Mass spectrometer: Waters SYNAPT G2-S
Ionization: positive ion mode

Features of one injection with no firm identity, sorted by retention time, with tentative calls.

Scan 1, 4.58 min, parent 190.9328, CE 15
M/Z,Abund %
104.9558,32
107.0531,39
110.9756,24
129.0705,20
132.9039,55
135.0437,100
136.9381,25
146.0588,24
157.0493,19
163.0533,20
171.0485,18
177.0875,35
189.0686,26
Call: Mass differences fit SO3 to 110.9756. Formula: undetermined. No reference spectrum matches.

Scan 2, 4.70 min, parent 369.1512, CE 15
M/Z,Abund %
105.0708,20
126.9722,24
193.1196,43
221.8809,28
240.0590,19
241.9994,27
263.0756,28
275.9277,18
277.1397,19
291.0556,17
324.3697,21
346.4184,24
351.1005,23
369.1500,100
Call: Tentative composition C16H26NaO8+. This scan alone may not settle the call. Much of the strong signal is not assigned to this ion.

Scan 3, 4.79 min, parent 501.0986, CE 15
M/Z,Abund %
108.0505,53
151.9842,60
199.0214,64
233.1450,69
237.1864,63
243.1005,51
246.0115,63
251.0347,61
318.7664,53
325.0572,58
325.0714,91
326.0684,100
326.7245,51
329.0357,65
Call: Tentative composition C22H22NaO12+. This scan alone may not settle the call. Much of the strong signal is not assigned to this ion.

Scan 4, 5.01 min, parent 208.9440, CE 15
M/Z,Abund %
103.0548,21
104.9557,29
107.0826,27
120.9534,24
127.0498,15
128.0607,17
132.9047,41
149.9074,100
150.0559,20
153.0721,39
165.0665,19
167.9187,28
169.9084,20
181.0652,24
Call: Formula: undetermined. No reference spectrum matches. The spectrum may be mixed.

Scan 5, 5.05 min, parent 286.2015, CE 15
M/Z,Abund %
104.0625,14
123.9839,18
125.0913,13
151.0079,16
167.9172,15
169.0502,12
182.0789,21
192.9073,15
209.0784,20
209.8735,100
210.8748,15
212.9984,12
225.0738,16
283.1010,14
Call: Ion formula C15H28NO4+; adduct and structure open. This scan alone may not settle the call. Much of the strong signal is not assigned to this ion. The spectrum may be mixed.

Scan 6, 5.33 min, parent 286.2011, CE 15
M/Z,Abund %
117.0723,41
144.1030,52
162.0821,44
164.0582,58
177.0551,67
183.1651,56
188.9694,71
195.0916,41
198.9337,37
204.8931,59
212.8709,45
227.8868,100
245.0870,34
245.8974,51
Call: Tentative composition C15H28NO4+. This scan alone may not settle the call. Much of the strong signal is not assigned to this ion.

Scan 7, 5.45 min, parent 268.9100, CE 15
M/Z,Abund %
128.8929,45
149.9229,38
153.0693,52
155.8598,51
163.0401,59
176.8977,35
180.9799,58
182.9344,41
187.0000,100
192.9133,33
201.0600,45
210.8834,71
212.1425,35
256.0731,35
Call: Formula: undetermined. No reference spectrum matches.

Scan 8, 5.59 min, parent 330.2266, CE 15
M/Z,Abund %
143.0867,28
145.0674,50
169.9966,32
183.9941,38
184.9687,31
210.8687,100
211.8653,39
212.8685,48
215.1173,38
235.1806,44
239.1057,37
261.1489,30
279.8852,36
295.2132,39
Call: Tentative composition C17H32NO5+. This scan alone may not settle the call. Much of the strong signal is not assigned to this ion.

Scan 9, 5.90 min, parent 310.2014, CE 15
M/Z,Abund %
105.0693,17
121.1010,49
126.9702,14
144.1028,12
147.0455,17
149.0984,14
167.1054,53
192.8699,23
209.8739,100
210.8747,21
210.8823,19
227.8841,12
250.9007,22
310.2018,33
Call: Tentative composition C17H28NO4+. Much of the strong signal is not assigned to this ion.

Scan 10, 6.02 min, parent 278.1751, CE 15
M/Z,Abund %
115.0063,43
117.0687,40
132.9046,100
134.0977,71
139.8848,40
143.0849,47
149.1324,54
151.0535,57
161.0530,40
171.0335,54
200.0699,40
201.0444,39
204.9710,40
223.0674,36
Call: Tentative composition C16H24NO3+. Much of the strong signal is not assigned to this ion.

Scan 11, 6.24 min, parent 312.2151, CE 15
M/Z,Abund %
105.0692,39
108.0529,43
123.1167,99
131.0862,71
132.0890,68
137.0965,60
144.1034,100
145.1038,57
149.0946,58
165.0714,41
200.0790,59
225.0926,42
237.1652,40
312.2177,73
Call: Tentative composition C17H30NO4+. This scan alone may not settle the call. Much of the strong signal is not assigned to this ion.

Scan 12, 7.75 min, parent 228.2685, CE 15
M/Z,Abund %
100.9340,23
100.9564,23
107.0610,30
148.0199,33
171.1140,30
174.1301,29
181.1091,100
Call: Tentative composition C15H34N+. Much of the strong signal is not assigned to this ion. The spectrum may be mixed.

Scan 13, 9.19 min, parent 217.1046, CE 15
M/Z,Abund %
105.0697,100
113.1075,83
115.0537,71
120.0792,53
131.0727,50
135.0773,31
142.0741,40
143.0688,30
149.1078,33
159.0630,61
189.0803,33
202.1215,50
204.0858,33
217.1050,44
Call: Mass differences fit C2H5NO2 to 142.0741. By mass alone: 113.1075 C6H13N2+. Formula: undetermined. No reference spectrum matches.

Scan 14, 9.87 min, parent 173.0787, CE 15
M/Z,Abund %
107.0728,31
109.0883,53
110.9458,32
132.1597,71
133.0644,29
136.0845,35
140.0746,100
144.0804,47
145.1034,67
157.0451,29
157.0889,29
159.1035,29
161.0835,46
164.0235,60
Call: Formula: undetermined. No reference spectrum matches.

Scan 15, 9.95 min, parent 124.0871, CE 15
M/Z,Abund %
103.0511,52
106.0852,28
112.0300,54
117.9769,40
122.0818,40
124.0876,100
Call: Ion formula C6H10N3+; adduct and structure open. This scan alone may not settle the call. Much of the strong signal is not assigned to this ion.

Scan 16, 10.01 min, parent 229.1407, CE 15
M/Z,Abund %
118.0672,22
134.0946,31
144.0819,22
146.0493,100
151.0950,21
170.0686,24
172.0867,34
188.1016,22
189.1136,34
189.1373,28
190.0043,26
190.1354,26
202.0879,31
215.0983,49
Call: Mass differences fit C3H9N to 170.0686, C6H6 to 151.0950. Formula: undetermined. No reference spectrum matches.

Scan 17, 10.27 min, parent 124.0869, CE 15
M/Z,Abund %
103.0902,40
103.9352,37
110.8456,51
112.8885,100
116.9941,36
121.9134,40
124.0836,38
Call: Ion formula C6H10N3+; adduct and structure open. This scan alone may not settle the call. Much of the strong signal is not assigned to this ion.

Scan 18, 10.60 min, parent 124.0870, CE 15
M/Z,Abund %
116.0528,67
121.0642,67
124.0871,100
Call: Tentative composition C6H10N3+. This scan alone may not settle the call.

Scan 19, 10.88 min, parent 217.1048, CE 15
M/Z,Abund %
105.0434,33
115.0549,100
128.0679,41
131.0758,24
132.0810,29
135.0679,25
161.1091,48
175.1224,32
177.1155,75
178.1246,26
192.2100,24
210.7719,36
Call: By mass alone: 115.0549 C9H7+. Formula: undetermined. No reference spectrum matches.

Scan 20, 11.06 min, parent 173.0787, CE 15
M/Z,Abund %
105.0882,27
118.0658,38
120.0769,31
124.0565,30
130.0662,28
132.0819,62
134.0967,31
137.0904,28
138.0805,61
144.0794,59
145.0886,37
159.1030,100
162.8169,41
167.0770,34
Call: Formula: undetermined. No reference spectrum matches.

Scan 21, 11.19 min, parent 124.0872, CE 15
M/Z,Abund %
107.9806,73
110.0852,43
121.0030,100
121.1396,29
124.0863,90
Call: Tentative composition C6H10N3+. This scan alone may not settle the call. Much of the strong signal is not assigned to this ion.

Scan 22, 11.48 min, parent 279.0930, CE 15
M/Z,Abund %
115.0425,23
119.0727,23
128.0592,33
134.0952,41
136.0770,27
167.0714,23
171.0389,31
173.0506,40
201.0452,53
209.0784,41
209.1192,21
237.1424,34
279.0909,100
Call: Tentatively Triphenylphosphine oxide, O=P(c1ccccc1)(c1ccccc1)c1ccccc1 (C18H15OP, [M+H]+). Much of the strong signal is not assigned to this ion. The spectrum may be mixed.

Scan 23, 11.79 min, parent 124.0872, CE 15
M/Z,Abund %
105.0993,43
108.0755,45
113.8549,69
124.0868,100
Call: Ion formula C6H10N3+; adduct and structure open. This scan alone may not settle the call. Much of the strong signal is not assigned to this ion.

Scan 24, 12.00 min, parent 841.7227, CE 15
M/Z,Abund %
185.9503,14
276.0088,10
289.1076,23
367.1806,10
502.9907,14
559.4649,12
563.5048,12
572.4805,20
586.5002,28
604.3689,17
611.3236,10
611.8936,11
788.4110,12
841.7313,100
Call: Tentative composition C52H98NaO6+. Another ion of the same compound would help confirm this.

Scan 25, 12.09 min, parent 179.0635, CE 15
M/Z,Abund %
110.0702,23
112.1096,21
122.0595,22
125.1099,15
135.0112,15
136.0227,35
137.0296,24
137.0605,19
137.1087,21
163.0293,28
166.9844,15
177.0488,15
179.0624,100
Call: Ion formula C9H11N2S+; adduct and structure open. This scan alone may not settle the call. The spectrum may be mixed.

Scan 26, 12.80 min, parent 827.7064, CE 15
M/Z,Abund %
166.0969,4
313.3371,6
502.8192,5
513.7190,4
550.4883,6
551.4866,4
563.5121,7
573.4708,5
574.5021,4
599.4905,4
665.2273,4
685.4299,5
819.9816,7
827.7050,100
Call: Tentative composition C53H95O6+. Another ion of the same compound would help confirm this.

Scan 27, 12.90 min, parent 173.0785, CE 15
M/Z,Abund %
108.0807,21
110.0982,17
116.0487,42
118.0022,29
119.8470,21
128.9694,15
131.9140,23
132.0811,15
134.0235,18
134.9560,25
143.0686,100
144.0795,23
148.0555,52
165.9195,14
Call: Mass differences fit CH2O to 143.0686. By mass alone: 108.0807 C7H10N+. Formula: undetermined. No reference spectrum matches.

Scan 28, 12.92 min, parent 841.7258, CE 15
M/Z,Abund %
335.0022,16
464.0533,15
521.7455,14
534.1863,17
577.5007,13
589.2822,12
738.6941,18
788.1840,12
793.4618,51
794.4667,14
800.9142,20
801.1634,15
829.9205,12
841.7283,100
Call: Tentative composition C52H98NaO6+. Another ion of the same compound would help confirm this. Much of the strong signal is not assigned to this ion.

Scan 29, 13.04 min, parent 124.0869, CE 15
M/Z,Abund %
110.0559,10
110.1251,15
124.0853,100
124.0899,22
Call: Ion formula C6H10N3+; adduct and structure open. This scan alone may not settle the call.
